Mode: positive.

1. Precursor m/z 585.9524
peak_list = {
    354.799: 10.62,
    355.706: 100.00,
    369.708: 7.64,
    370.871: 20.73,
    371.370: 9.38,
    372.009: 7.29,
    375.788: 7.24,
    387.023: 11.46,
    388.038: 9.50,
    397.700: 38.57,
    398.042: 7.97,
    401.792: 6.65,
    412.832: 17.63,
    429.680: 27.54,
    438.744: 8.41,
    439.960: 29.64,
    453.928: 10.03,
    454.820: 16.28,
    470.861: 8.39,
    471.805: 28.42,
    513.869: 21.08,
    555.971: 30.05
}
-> Likely inorganic or metal-containing ion. RT 52.8 min.

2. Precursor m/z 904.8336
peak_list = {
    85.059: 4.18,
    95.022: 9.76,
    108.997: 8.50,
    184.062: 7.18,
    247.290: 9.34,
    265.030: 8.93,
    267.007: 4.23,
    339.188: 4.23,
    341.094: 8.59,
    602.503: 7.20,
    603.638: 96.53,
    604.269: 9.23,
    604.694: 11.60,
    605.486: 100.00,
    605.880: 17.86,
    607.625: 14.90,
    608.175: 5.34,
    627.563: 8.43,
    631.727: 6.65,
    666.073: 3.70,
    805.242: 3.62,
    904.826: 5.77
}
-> Tentative composition C57H110NO6+. RT 52.7 min.

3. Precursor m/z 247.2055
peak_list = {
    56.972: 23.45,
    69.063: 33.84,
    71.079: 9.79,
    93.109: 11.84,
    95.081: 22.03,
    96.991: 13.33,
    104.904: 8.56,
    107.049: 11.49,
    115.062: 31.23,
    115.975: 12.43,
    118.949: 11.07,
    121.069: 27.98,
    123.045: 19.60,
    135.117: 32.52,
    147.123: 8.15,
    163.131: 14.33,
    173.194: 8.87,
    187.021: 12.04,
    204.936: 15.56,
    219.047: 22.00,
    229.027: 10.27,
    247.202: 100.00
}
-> No annotation. RT 52.7 min.

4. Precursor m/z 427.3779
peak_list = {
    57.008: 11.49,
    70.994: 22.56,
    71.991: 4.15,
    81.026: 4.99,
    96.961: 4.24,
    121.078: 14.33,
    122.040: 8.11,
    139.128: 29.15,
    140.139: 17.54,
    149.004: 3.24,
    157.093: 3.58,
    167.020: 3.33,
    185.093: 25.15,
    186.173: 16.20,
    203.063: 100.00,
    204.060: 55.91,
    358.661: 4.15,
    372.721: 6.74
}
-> Tentative composition C26H51O4+. This scan alone may not settle the call. Much of the strong signal is not assigned to this ion. RT 52.7 min.

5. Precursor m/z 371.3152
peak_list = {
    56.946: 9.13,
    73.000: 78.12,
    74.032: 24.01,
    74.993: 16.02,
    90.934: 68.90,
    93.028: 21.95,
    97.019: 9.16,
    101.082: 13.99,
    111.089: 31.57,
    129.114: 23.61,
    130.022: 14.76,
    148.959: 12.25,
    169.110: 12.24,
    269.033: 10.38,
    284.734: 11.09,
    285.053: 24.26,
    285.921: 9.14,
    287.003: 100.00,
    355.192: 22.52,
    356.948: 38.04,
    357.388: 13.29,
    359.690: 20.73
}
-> Not annotated. RT 52.8 min.

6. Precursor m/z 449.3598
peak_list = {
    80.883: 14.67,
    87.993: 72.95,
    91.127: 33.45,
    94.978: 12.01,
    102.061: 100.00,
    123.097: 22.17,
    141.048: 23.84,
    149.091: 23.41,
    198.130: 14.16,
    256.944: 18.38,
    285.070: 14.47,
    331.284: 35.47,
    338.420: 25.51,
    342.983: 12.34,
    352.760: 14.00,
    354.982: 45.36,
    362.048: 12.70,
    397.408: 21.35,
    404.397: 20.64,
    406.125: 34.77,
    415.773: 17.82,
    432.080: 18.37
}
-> Tentative composition C26H50NaO4+. This ion alone may not settle the call. Much of the strong signal is not assigned to this ion. RT 52.8 min.

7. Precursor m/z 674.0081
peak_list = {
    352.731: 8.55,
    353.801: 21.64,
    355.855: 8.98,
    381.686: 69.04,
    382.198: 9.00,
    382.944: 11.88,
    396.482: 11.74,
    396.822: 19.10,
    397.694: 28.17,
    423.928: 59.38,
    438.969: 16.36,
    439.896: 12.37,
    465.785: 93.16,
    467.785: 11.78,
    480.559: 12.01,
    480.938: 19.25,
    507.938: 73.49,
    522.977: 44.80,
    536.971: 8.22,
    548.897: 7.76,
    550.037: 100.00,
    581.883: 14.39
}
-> Likely inorganic or metal-containing ion. RT 52.8 min.

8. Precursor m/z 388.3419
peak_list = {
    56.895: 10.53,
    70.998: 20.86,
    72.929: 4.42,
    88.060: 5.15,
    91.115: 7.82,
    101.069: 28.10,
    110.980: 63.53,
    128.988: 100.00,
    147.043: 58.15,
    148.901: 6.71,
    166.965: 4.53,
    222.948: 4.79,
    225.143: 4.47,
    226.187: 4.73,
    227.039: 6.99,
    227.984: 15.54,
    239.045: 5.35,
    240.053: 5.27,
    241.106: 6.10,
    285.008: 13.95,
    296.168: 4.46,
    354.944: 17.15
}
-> Tentative composition C22H46NO4+. Much of the strong signal is not assigned to this ion. RT 52.8 min.

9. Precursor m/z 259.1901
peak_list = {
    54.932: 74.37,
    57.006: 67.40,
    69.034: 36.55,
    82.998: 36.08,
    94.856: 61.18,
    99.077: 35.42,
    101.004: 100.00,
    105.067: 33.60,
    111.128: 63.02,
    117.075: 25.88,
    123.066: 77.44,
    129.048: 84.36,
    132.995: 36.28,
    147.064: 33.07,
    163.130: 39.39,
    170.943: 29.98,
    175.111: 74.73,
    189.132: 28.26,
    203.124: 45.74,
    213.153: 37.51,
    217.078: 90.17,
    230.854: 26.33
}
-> Tentative composition C14H27O4+. This scan alone may not settle the call. Much of the strong signal is not assigned to this ion. RT 52.8 min.

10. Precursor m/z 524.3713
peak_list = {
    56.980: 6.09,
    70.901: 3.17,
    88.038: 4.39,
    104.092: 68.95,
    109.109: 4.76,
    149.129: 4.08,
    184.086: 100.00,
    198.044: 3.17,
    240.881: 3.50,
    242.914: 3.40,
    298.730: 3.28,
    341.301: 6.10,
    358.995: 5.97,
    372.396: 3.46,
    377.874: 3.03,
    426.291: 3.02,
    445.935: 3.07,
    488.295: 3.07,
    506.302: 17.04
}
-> Tentative composition C26H55NO7P+. This scan alone may not settle the call. RT 52.7 min.

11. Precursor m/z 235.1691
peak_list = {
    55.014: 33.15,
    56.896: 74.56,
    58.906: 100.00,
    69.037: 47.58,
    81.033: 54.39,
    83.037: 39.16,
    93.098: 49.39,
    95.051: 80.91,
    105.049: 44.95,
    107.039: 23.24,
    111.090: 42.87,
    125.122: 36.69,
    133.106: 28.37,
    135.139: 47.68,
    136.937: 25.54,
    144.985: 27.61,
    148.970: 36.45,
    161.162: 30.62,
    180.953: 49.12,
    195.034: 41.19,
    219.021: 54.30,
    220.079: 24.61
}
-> Tentative composition C15H23O2+. Much of the strong signal is not assigned to this ion. RT 52.7 min.

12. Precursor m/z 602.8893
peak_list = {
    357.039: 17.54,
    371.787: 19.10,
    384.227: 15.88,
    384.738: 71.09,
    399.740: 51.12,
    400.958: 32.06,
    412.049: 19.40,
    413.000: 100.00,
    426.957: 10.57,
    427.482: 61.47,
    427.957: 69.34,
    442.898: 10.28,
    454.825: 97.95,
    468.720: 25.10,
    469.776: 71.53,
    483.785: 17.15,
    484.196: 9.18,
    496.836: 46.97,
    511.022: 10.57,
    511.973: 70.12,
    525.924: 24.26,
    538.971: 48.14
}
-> Likely inorganic or metal-containing ion. RT 52.7 min.

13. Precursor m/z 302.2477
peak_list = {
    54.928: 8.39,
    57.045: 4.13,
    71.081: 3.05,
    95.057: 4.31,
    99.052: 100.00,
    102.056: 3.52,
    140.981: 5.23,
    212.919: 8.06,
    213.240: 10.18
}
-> Tentative composition C20H32NO+. Much of the strong signal is not assigned to this ion. RT 52.7 min.

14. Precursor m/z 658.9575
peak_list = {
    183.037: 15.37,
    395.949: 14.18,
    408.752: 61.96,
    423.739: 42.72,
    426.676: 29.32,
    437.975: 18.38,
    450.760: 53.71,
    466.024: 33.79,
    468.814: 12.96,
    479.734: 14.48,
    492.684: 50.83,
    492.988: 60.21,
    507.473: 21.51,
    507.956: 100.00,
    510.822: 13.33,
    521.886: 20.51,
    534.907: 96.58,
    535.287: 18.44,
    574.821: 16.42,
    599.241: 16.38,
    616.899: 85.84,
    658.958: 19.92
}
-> Likely inorganic or metal-containing ion. RT 52.8 min.

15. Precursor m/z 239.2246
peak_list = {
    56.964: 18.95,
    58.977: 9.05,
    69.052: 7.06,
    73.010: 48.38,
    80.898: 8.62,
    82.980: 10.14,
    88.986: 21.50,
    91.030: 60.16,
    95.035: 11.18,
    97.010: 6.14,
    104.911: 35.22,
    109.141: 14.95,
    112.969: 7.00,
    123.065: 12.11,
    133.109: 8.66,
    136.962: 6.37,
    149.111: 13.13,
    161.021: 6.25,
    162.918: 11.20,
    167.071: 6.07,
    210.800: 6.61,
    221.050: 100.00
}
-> Not annotated. RT 52.7 min.

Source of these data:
Species: Homo sapiens
Mass spectrometer: Orbitrap Eclipse
Method: MS/MS in quadrupole linear ion trap
Material: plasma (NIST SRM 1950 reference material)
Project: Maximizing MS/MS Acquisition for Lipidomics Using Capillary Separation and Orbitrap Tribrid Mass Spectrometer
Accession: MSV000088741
